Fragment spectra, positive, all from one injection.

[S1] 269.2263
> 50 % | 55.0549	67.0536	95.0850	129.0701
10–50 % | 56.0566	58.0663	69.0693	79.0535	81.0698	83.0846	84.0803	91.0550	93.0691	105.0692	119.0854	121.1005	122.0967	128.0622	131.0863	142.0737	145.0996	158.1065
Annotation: Small ions: 131.0863 C10H11+, 129.0701 C10H9+, 121.1005 C9H13+, 119.0854 C9H11+, 105.0692 C8H9+, 95.0850 C7H11+, 93.0691 C7H9+, 91.0550 C7H7+, 83.0846 C6H11+, 81.0698 C6H9+, 79.0535 C6H7+, 69.0693 C5H9+, 67.0536 C5H7+, 55.0549 C4H7+. No confident formula. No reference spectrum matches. Retention time: 1.0 min.

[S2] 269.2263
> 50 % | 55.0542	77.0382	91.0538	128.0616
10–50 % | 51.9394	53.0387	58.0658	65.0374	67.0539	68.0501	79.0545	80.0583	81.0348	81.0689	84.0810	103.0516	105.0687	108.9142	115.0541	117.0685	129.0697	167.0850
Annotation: Small ions: 129.0697 C10H9+, 115.0541 C9H7+, 91.0538 C7H7+, 81.0689 C6H9+, 79.0545 C6H7+, 77.0382 C6H5+, 68.0501 C4H6N+, 67.0539 C5H7+, 58.0658 C3H8N+, 55.0542 C4H7+, 53.0387 C4H5+. No confident formula. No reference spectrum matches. Retention time: 1.0 min.

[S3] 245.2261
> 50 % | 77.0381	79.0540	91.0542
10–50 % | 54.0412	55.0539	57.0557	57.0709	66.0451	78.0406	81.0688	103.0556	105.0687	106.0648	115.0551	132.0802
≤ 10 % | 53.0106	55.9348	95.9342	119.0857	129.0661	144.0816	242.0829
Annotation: Ion formula probably C18H29+. Retention time: 1.0 min.
Peaks: 119.0857 = C9H11+; 91.0542 = C7H7+; 79.0540 = C6H7+; 77.0381 = C6H5+; 55.0539 = C4H7+

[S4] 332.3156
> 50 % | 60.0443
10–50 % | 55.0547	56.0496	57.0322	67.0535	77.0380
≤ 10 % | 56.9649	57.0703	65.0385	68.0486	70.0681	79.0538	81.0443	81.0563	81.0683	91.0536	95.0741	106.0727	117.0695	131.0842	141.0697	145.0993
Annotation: Composition C19H42NO3+; not identified further. A better scan would help confirm this. Retention time: 1.0 min.
Peaks: 91.0536 = C7H7+; 79.0538 = C6H7+; 77.0380 = C6H5+; 67.0535 = C5H7+; 65.0385 = C5H5+; 60.0443 = C2H6NO+; 57.0703 = C4H9+; 56.0496 = C3H6N+; 55.0547 = C4H7+

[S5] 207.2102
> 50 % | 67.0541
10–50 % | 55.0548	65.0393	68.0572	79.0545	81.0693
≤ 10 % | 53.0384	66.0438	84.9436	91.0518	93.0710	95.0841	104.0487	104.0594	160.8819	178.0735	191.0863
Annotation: Ion formula probably C15H27+. This spectrum alone may not be enough to confirm it. Retention time: 1.0 min.
Peaks: 81.0693 = C6H9+; 79.0545 = C6H7+; 67.0541 = C5H7+; 65.0393 = C5H5+; 55.0548 = C4H7+; 53.0384 = C4H5+

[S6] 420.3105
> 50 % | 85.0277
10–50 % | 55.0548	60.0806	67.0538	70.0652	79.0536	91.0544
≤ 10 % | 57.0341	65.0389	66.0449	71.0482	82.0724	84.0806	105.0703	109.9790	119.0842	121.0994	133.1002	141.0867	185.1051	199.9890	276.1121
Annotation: Tentatively the lipid CAR 18:4 (C25H41NO4, [M+H]+). Retention time: 1.1 min.
Peaks: 133.1002 = C10H13+; 105.0703 = C8H9+; 91.0544 = C7H7+; 85.0277 = C4H5O2+; 84.0806 = C5H10N+; 79.0536 = C6H7+; 71.0482 = C4H7O+; 70.0652 = C4H8N+; 67.0538 = C5H7+; 65.0389 = C5H5+; 60.0806 = C3H10N+; 55.0548 = C4H7+

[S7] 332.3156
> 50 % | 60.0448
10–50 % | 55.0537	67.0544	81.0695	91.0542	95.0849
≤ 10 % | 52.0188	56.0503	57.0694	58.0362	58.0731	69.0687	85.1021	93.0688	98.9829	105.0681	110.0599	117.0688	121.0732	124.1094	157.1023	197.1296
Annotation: Composition C19H42NO3+; not identified further. A better scan would help confirm this. Retention time: 1.1 min.
Peaks: 95.0849 = C7H11+; 91.0542 = C7H7+; 85.1021 = C6H13+; 81.0695 = C6H9+; 67.0544 = C5H7+; 60.0448 = C2H6NO+; 57.0694 = C4H9+; 56.0503 = C3H6N+; 55.0537 = C4H7+; 52.0188 = C3H2N+

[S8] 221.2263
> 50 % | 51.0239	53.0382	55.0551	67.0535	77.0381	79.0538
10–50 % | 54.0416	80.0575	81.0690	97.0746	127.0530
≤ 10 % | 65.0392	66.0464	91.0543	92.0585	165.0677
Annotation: Composition C16H29+; not identified further. Retention time: 1.1 min.
Peaks: 81.0690 = C6H9+; 79.0538 = C6H7+; 67.0535 = C5H7+; 65.0392 = C5H5+; 55.0551 = C4H7+; 53.0382 = C4H5+; 51.0239 = C4H3+

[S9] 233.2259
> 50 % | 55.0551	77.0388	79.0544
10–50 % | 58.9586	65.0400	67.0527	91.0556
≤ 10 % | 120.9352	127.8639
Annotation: Ion formula probably C17H29+. Retention time: 1.1 min.
Peaks: 79.0544 = C6H7+; 77.0388 = C6H5+; 55.0551 = C4H7+

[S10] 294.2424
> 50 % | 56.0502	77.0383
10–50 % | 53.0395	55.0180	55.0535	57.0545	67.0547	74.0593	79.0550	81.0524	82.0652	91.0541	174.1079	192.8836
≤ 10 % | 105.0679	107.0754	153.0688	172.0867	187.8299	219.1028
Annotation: Likely formula C18H31NO2 ([M+H]+, ion C18H32NO2+). Retention time: 1.1 min.
Peaks: 91.0541 = C7H7+; 82.0652 = C5H8N+; 79.0550 = C6H7+; 77.0383 = C6H5+; 74.0593 = C3H8NO+; 67.0547 = C5H7+; 56.0502 = C3H6N+; 55.0535 = C4H7+; 55.0180 = C3H3O+; 53.0395 = C4H5+

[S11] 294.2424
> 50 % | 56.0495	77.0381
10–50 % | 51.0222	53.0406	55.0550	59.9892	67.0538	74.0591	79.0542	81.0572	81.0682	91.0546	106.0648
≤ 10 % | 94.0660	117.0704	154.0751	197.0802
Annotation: Likely formula C18H31NO2 ([M+H]+, ion C18H32NO2+). Retention time: 1.2 min.
Peaks: 117.0704 = C9H9+; 106.0648 = C7H8N+; 94.0660 = C6H8N+; 91.0546 = C7H7+; 79.0542 = C6H7+; 77.0381 = C6H5+; 74.0591 = C3H8NO+; 67.0538 = C5H7+; 56.0495 = C3H6N+; 55.0550 = C4H7+; 51.0222 = C4H3+

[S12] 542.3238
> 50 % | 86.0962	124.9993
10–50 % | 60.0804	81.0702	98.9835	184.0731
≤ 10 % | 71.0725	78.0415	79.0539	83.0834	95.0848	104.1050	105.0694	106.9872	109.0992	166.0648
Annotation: Composition C28H49NO7P+; not identified further. Class: Glycerophospholipids. Retention time: 1.2 min.
Peaks: 184.0731 = C5H15NO4P+; 166.0648 = C12H8N+; 124.9993 = C2H6O4P+; 105.0694 = C8H9+; 98.9835 = H4O4P+; 86.0962 = C5H12N+; 81.0702 = C6H9+; 60.0804 = C3H10N+

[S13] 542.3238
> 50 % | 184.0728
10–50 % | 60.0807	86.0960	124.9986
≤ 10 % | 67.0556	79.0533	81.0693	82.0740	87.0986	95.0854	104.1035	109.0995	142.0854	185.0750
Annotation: Composition C28H49NO7P+; not identified further. Class: Glycerophospholipids. Retention time: 1.2 min.
Peaks: 184.0728 = C5H15NO4P+; 95.0854 = C7H11+; 86.0960 = C5H12N+; 81.0693 = C6H9+; 60.0807 = C3H10N+

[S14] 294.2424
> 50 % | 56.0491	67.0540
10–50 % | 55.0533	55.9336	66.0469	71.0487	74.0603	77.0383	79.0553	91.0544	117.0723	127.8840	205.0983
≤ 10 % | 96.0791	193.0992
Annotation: Likely formula C18H31NO2 ([M+H]+, ion C18H32NO2+). Retention time: 1.2 min.
Peaks: 91.0544 = C7H7+; 77.0383 = C6H5+; 74.0603 = C3H8NO+; 71.0487 = C4H7O+; 67.0540 = C5H7+; 56.0491 = C3H6N+; 55.0533 = C4H7+

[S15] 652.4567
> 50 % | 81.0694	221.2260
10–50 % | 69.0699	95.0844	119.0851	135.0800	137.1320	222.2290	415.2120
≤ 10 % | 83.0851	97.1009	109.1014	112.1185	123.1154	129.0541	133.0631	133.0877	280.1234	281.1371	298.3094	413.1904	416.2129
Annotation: Small ions: 137.1320 C10H17+, 119.0851 C9H11+, 109.1014 C8H13+, 83.0851 C6H11+, 81.0694 C6H9+, 69.0699 C5H9+. Candidate ion formulas, none certain: C40H62NO6+ (score 0.37, explains 75%). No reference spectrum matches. Retention time: 1.2 min.

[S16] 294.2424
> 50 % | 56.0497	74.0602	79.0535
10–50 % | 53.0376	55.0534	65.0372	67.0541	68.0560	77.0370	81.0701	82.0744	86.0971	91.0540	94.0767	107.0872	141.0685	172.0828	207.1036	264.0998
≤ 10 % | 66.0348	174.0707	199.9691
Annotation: Likely formula C18H31NO2 ([M+H]+, ion C18H32NO2+). Retention time: 1.2 min.
Peaks: 91.0540 = C7H7+; 86.0971 = C5H12N+; 81.0701 = C6H9+; 79.0535 = C6H7+; 74.0602 = C3H8NO+; 67.0541 = C5H7+; 56.0497 = C3H6N+; 55.0534 = C4H7+; 53.0376 = C4H5+

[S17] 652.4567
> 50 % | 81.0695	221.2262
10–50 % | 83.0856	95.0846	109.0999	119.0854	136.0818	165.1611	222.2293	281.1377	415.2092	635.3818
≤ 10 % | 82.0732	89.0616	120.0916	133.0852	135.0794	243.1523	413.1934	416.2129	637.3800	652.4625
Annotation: Small ions: 119.0854 C9H11+, 95.0846 C7H11+, 83.0856 C6H11+, 81.0695 C6H9+. No confident formula. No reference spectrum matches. Retention time: 1.3 min.

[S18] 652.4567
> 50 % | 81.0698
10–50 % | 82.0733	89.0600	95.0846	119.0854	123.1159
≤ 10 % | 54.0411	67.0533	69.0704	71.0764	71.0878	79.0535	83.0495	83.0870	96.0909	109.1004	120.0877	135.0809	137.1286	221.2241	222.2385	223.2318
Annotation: Candidate ion formulas, none certain: C40H62NO6+ (score 0.52, explains 62%); C33H67NO9P+ (score 0.28, explains 62%). If C40H62NO6+: fragment formulas: 135.0809 C9H11O+, 123.1159 C9H15+, 119.0854 C9H11+, 109.1004 C8H13+, 95.0846 C7H11+, 81.0698 C6H9+, 79.0535 C6H7+, 69.0704 C5H9+, 67.0533 C5H7+. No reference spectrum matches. Retention time: 1.3 min.

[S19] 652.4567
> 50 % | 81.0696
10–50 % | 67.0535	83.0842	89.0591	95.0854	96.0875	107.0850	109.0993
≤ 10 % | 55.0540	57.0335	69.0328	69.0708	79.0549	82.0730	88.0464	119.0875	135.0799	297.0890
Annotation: Small ions: 107.0850 C8H11+, 95.0854 C7H11+, 89.0591 C4H9O2+, 81.0696 C6H9+, 79.0549 C6H7+, 67.0535 C5H7+, 57.0335 C3H5O+. Candidate ion formulas, none certain: C40H62NO6+ (score 0.40, explains 60%); C33H67NO9P+ (score 0.23, explains 63%). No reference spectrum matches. Retention time: 1.3 min.

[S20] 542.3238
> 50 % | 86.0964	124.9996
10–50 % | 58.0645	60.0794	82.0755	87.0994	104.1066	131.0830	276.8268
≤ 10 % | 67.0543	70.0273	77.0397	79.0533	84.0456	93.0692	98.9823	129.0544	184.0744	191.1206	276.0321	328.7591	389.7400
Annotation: Likely formula C28H48NO7P ([M+H]+, ion C28H49NO7P+). Class: Glycerophospholipids. Retention time: 1.3 min.
Peaks: 129.0544 = C6H9O3+; 124.9996 = C2H6O4P+; 104.1066 = C5H14NO+; 93.0692 = C7H9+; 86.0964 = C5H12N+; 79.0533 = C6H7+; 67.0543 = C5H7+; 58.0645 = C3H8N+

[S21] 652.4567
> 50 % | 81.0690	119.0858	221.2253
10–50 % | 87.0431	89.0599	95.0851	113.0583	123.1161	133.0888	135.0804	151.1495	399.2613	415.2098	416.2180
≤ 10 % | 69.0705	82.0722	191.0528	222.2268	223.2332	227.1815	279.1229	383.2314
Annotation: Small ions: 135.0804 C9H11O+, 123.1161 C9H15+, 119.0858 C9H11+, 95.0851 C7H11+, 89.0599 C4H9O2+, 81.0690 C6H9+, 69.0705 C5H9+. No confident formula. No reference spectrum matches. Retention time: 1.3 min.

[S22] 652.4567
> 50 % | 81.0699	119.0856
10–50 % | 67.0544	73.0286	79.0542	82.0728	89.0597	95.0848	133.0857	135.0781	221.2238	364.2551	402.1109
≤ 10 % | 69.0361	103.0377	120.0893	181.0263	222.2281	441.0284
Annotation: Small ions: 119.0856 C9H11+, 95.0848 C7H11+, 89.0597 C4H9O2+, 81.0699 C6H9+, 79.0542 C6H7+, 73.0286 C3H5O2+, 67.0544 C5H7+. No confident formula. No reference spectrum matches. Retention time: 1.3 min.

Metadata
Sample origin: Tunicata
Instrument: 6545 Q-TOF LC/MS
Preparation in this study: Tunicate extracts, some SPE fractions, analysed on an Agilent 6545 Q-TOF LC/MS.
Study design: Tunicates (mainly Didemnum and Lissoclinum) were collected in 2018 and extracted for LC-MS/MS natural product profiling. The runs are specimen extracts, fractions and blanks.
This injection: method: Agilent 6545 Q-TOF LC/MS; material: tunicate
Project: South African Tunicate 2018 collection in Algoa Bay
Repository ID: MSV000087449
